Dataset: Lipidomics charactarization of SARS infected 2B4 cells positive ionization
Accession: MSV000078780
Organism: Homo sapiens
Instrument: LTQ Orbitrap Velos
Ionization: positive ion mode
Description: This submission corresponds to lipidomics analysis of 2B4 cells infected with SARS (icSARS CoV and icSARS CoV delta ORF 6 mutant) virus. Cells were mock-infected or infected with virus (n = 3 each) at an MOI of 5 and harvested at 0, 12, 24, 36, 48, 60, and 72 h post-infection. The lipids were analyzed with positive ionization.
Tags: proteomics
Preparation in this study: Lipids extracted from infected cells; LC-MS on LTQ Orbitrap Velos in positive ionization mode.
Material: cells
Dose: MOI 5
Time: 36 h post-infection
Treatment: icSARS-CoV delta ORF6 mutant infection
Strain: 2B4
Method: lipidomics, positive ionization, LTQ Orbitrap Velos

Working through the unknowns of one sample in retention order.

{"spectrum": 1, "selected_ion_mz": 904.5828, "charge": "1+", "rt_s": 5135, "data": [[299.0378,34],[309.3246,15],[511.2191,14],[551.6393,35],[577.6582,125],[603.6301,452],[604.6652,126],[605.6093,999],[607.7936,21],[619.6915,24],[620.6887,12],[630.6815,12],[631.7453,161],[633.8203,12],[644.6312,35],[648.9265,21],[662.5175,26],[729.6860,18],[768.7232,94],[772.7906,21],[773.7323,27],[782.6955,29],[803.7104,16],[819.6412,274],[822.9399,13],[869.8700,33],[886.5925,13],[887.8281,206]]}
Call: Best ion formula, uncertain: C47H87NO13P+.

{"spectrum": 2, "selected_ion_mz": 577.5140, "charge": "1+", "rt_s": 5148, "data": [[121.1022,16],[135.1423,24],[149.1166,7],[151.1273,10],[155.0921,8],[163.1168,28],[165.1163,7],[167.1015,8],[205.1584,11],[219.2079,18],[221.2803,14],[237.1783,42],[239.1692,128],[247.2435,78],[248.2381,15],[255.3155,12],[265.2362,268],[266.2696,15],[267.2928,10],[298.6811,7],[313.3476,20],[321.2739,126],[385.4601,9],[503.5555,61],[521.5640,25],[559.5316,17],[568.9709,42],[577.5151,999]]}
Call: Best ion formula, uncertain: C37H69O4+. A better scan would help confirm this.

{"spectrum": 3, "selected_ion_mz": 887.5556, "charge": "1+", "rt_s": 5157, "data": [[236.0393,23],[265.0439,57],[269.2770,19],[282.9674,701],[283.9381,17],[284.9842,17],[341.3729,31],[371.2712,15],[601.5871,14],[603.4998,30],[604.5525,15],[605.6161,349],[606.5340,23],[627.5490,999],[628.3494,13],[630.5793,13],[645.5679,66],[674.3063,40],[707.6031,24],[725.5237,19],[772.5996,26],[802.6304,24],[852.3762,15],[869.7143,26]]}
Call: A weak lead: PI 38:4, C47H83O13P, [M+H]+. A better scan would help confirm this. Estimated probability 0.64.
Peak formulas, by exact mass: 627.5490: C38H75O6+; 282.9674: C3H8O13P+

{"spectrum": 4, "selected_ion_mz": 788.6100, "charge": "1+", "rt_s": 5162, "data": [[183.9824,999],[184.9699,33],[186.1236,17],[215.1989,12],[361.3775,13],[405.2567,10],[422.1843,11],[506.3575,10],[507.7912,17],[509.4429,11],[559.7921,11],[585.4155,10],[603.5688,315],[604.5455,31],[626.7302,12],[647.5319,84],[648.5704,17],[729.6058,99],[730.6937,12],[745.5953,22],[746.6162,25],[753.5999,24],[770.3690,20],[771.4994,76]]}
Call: Best ion formula, uncertain: C44H87NO8P+. A better scan would help confirm this. Some main peaks are unassigned, so the spectrum may be mixed.

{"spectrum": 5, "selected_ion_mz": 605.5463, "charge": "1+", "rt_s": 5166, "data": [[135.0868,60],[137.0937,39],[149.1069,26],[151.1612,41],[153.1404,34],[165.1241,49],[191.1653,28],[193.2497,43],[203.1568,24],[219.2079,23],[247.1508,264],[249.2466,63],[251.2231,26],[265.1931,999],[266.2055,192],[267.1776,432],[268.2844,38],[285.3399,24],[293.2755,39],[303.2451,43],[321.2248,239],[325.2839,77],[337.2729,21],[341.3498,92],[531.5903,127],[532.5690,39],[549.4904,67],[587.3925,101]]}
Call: Ion formula C39H73O4+; adduct and structure open. A better scan would help confirm this.

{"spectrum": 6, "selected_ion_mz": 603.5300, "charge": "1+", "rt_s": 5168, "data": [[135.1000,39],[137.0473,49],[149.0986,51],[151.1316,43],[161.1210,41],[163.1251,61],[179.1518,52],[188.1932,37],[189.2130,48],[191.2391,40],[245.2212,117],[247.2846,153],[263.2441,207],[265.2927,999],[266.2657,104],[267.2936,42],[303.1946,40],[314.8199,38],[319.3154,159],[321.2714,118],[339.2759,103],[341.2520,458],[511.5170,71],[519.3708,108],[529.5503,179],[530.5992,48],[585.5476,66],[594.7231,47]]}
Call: Ion formula C39H71O4+; adduct and structure open. A better scan would help confirm this.

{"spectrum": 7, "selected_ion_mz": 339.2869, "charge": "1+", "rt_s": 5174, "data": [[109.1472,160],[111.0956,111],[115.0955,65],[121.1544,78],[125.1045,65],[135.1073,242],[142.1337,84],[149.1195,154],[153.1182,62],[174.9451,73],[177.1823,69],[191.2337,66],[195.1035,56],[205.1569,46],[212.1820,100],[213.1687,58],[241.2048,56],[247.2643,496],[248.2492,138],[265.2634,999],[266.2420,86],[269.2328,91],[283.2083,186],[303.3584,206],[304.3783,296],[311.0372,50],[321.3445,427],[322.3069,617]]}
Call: Best ion formula, uncertain: C21H39O3+. A better scan would help confirm this. Some main peaks are unassigned, so the spectrum may be mixed.

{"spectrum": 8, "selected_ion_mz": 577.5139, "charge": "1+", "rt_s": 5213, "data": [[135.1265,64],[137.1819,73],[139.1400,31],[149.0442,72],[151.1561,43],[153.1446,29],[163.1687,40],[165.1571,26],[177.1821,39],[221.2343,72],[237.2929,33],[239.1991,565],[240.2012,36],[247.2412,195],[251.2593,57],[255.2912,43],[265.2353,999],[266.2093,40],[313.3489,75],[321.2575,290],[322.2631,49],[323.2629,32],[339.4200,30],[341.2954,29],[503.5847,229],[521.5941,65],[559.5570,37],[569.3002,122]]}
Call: Best ion formula, uncertain: C37H69O4+.

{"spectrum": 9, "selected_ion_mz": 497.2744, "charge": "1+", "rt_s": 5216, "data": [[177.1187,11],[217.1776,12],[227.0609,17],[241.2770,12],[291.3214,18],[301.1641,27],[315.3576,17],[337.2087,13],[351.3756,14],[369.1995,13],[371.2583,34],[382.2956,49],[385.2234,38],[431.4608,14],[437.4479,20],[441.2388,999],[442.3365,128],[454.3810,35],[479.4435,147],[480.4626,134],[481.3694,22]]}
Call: Ion formula C28H43NaO4P+; adduct and structure open. This ion alone may not settle the call. Some main peaks are unassigned, so the spectrum may be mixed.

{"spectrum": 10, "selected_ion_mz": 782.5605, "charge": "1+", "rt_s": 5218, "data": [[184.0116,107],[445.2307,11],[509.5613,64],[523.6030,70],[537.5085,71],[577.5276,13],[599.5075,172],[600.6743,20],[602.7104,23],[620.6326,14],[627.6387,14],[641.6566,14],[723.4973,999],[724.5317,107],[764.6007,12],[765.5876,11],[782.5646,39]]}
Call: Best ion formula, uncertain: C42H82NNaO8P+. A better scan would help confirm this.

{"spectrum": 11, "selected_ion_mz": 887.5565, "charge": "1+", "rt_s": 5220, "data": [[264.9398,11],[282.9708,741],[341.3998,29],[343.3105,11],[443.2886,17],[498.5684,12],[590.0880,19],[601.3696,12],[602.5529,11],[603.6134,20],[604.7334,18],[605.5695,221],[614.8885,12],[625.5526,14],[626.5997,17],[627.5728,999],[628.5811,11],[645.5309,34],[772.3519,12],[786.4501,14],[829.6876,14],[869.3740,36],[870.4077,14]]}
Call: Best ion formula, uncertain: C47H84O13P+. A better scan would help confirm this.

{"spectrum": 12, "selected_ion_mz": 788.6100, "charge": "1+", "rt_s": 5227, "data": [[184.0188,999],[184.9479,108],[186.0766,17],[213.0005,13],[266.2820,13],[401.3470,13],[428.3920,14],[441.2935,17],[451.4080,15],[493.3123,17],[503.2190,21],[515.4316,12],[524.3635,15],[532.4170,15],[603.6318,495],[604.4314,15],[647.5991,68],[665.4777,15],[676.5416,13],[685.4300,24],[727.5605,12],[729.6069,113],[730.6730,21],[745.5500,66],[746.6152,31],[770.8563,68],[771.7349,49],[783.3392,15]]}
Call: Best ion formula, uncertain: C44H87NO8P+. Some main peaks are unassigned, so the spectrum may be mixed.

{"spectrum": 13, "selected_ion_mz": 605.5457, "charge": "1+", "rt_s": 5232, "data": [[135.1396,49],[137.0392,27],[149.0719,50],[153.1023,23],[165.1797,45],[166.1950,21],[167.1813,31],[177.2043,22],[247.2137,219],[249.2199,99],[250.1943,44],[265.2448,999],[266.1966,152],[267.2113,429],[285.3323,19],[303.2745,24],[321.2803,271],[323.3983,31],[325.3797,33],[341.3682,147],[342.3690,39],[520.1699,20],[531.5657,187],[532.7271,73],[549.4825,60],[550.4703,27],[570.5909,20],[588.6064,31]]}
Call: Best ion formula, uncertain: C39H73O4+.

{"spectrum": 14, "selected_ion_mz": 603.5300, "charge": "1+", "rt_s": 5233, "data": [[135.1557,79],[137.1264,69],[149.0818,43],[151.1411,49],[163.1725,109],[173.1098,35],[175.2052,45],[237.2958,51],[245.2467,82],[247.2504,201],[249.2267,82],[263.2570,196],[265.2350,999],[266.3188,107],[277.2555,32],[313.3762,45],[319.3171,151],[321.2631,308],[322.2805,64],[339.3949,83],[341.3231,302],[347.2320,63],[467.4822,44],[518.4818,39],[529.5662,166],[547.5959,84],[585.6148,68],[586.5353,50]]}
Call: Ion formula C39H71O4+; adduct and structure open. A better scan would help confirm this.

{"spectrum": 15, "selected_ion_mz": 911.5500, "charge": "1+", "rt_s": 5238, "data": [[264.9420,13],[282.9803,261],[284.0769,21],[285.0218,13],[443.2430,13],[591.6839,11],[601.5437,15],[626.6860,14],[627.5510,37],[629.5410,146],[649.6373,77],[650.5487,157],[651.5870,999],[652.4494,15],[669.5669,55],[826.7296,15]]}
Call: Best ion formula, uncertain: C49H82O13P+. The selected precursor is its M+2 isotope peak.

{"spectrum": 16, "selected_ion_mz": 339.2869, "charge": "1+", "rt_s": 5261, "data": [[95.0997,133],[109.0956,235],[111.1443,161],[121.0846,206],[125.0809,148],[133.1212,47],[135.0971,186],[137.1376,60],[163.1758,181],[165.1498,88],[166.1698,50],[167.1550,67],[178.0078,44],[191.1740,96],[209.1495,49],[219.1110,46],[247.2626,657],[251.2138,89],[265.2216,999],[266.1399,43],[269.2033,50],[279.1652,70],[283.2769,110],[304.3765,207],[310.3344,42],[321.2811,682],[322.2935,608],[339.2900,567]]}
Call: Low-mass fragments fit 125.0809 C5H9N4+, 121.0846 C5H13O3+. No confident formula. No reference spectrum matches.

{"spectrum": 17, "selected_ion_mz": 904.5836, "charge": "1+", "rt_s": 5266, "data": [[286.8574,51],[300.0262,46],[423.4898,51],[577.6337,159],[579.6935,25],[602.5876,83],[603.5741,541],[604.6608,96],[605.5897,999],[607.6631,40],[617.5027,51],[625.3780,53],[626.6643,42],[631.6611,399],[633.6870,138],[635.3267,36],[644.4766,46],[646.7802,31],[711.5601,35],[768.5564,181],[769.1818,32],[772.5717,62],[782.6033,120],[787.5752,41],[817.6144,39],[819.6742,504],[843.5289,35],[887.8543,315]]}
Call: Best ion formula, uncertain: C47H87NO13P+. A better scan would help confirm this.

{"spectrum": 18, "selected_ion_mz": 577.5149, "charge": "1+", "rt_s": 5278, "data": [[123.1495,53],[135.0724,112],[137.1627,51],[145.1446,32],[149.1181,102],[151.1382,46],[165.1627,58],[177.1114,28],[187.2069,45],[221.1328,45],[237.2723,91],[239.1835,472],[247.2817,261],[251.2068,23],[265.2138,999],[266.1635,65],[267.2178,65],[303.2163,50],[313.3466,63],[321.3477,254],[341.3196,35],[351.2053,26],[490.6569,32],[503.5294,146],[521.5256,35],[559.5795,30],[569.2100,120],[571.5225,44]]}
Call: Best ion formula, uncertain: C37H69O4+.

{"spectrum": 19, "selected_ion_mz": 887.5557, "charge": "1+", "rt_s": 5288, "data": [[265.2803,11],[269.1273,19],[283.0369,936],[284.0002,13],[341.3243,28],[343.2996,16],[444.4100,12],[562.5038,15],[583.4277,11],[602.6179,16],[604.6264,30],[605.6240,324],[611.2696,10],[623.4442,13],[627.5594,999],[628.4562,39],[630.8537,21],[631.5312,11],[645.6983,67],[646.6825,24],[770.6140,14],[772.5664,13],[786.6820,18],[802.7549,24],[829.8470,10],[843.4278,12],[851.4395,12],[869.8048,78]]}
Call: A weak lead: PI 38:4, C47H83O13P, [M+H]+. A better scan would help confirm this. Estimated probability 0.64.
